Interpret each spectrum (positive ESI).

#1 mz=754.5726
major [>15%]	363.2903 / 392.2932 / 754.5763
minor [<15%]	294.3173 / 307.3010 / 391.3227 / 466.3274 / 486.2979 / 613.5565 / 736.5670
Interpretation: A weak lead: PE O-38:4, C43H80NO7P, [M+H]+. Estimated probability 0.60. Observed at 7.5 min.
Peak assignments: 307.3010 C21H39O+; 363.2903 C23H39O3+; 486.2979 C25H45NO6P+; 613.5565 C41H73O3+; 736.5670 C43H79NO6P+ loss of H2O; 754.5763 C43H81NO7P+ (precursor)

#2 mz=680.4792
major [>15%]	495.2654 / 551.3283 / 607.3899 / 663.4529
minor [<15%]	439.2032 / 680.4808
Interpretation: Likely Tris(2,4-di-tert-butylphenyl)phosphate, CC(C)(C)c1ccc(OP(=O)(Oc2ccc(C(C)(C)C)cc2C(C)(C)C)Oc2ccc(C(C)(C)C)cc2C(C)(C)C)c(C(C)(C)C)c1 (C42H63O4P, [M+NH4]+). Class: Organic phosphoric acids and derivatives. Estimated probability 0.73. Observed at 7.6 min.
Ranked candidates for C42H63O4P [M+NH4]+: Tris(2,4-di-tert-butylphenyl)phosphate, CC(C)(C)c1ccc(OP(=O)(Oc2ccc(C(C)(C)C)cc2C(C)(C)C)Oc2ccc(C(C)(C)C)cc2C(C)(C)C)c(C(C)(C)C)c1 (0.73); tris(3,5-ditert-butylphenyl) phosphate, CC(C)(C)c1cc(OP(=O)(Oc2cc(C(C)(C)C)cc(C(C)(C)C)c2)Oc2cc(C(C)(C)C)cc(C(C)(C)C)c2)cc(C(C)(C)C)c1 (0.04); something else (0.23)
Peak assignments: 439.2032 C26H32O4P+; 495.2654 C30H40O4P+; 551.3283 C34H48O4P+; 607.3899 C38H56O4P+ loss of C4H11N; 663.4529 C42H64O4P+ loss of NH3; 680.4808 C42H67NO4P+ (precursor)

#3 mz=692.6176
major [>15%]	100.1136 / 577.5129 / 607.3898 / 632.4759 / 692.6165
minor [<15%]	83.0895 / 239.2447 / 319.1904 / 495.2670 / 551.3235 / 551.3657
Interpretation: Best ion formula, uncertain: C43H82NO5+. This scan alone may not settle the call. Observed at 7.6 min.

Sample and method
Source: Homo sapiens
Study design: Obese subfertile women underwent a very low energy diet with liquid meal replacement or standard dietary counseling and education. Plasma was profiled before and after the intervention to assess metabolic effects of weight reduction.
Sample metadata: material: plasma
Dataset: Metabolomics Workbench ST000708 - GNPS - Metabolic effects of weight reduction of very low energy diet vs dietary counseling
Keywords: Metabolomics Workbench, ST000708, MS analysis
